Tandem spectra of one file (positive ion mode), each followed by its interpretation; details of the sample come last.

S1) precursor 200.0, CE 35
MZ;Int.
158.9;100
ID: Reads as inorganic or metal-containing ion. This scan alone may not settle the call. RT 2.4 min.

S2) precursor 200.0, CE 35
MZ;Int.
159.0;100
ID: Reads as inorganic or metal-containing ion. RT 2.4 min.

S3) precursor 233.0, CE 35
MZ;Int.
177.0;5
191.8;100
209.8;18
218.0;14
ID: Reads as inorganic or metal-containing ion. This scan alone may not settle the call. RT 2.6 min.

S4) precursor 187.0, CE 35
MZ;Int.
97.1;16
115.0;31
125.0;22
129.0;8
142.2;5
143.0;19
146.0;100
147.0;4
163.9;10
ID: Reads as inorganic or metal-containing ion. RT 2.5 min.

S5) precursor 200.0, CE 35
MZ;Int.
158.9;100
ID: Reads as inorganic or metal-containing ion. This scan alone may not settle the call. RT 2.3 min.

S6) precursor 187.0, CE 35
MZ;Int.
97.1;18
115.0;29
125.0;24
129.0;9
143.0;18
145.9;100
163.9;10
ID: Reads as inorganic or metal-containing ion. This scan alone may not settle the call. RT 2.5 min.

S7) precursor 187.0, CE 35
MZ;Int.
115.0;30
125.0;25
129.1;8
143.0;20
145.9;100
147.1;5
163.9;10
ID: Reads as calcium adduct ion (CaC5H2NO3Na+). RT 2.3 min.

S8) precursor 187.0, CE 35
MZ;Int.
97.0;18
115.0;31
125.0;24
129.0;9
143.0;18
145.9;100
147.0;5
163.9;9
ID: Reads as inorganic or metal-containing ion. This scan alone may not settle the call. RT 2.4 min.

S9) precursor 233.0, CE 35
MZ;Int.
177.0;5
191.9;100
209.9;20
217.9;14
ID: Reads as inorganic or metal-containing ion. This scan alone may not settle the call. RT 2.5 min.

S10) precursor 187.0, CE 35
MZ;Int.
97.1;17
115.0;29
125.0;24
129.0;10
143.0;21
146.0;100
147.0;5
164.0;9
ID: Reads as inorganic or metal-containing ion. This scan alone may not settle the call. RT 2.4 min.

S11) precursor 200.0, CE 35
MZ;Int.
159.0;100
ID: Reads as inorganic or metal-containing ion. RT 2.3 min.

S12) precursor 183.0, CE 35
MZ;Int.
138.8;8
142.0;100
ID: Reads as inorganic or metal-containing ion. RT 2.5 min.

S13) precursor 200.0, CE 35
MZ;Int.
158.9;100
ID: Reads as inorganic or metal-containing ion. This scan alone may not settle the call. RT 2.5 min.

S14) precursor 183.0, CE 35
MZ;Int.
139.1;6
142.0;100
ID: Reads as inorganic or metal-containing ion. This scan alone may not settle the call. RT 2.6 min.

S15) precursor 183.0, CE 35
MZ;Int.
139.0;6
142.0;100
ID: Reads as inorganic or metal-containing ion. RT 2.4 min.

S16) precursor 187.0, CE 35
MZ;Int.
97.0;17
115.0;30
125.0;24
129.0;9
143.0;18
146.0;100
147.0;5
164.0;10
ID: Reads as inorganic or metal-containing ion. This scan alone may not settle the call. RT 2.3 min.

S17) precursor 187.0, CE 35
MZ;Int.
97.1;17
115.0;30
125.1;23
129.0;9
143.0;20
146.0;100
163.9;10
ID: Reads as inorganic or metal-containing ion. This scan alone may not settle the call. RT 2.5 min.

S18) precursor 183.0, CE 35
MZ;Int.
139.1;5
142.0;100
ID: Reads as inorganic or metal-containing ion. RT 2.3 min.

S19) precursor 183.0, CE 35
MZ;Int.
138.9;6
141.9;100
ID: Reads as inorganic or metal-containing ion. RT 2.3 min.

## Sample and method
Listed for the study as a whole: Physcomitrium patens, blank sample
Acquired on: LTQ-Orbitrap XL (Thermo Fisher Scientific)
Sample metadata: organism: Physcomitrium patens; treatment: 18O treatment; strain: Gransden; tissue: gametophore
Dataset: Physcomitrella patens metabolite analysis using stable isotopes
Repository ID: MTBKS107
